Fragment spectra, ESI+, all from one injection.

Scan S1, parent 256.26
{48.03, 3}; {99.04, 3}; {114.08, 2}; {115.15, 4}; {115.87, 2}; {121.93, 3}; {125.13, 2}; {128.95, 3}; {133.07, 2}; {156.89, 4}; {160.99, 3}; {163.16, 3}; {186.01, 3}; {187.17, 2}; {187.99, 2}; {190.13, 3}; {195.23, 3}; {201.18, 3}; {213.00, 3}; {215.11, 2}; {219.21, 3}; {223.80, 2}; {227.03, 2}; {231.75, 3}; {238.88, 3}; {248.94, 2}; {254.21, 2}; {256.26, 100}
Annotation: Tentative composition C16H34NO+. This scan alone may not settle the call. It comes off at 540 s.

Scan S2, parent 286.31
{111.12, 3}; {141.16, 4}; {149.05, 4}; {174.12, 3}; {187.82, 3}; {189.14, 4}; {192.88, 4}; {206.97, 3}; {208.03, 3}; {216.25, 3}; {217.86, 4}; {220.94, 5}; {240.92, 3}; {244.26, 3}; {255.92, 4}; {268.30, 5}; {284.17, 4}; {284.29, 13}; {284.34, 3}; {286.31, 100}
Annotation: Tentative composition C18H40NO+. It comes off at 553 s.

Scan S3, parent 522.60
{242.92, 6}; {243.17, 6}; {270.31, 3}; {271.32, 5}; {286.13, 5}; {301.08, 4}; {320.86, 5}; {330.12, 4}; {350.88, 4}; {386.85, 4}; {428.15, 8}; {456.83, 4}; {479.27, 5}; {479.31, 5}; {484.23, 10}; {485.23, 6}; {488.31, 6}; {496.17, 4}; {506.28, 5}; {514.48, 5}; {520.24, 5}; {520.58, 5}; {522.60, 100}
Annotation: Tentative composition C36H76N+. This scan alone may not settle the call. It comes off at 554 s.

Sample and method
Sample origin: Cyanobacteria
MS platform: maXis
Preparation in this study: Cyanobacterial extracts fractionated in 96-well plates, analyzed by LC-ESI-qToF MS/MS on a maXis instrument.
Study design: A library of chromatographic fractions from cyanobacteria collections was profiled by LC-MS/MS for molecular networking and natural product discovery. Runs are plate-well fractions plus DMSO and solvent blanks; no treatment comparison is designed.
Method: LC-ESI-qToF MS/MS, maXis
Data set: Cyanobacteria
